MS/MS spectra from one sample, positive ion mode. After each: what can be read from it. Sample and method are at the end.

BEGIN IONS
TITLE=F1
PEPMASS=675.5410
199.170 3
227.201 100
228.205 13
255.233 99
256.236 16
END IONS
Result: Ion formula probably C38H75O9+. This ion alone may not settle the call. It comes off at 8.2 min.
Peak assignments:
255.233: C16H31O2+
227.201: C14H27O2+

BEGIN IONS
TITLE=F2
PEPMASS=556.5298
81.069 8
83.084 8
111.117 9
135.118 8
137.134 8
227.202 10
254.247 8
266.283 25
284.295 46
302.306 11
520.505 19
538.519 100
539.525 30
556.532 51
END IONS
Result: Probably Cer 34:0;O3, C34H69NO4, as [M+H]+. It comes off at 8.3 min.
Peak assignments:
556.532: precursor
538.519: C34H68NO3+ (H2O lost)
520.505: C34H66NO2+ (2 H2O lost)
302.306: C18H40NO2+
284.295: C18H38NO+
266.283: C18H36N+
254.247: C16H32NO+
135.118: C10H15+
111.117: C8H15+
83.084: C6H11+
81.069: C6H9+

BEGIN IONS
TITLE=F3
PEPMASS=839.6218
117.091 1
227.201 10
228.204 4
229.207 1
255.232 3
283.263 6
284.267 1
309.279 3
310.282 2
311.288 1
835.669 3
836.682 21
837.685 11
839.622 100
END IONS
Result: Ion formula probably C46H88NaO11+. This ion alone may not settle the call. It comes off at 8.5 min.

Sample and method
Source: Homo sapiens
Instrument: maXis
Preparation in this study: Swab heads extracted with 90% ethanol, sonicated, dried and resuspended; RP-HPLC (Kinetex C18) with Bruker Impact HD qTOF, positive ESI, data-dependent MS/MS, 13 min gradient.
Extract: 90% ethanol
Method: RP C18 LC-MS/MS positive, maXis qTOF
Material: feces (swab extract)
Data set: AMG 500 antibiotics 09222016
Repository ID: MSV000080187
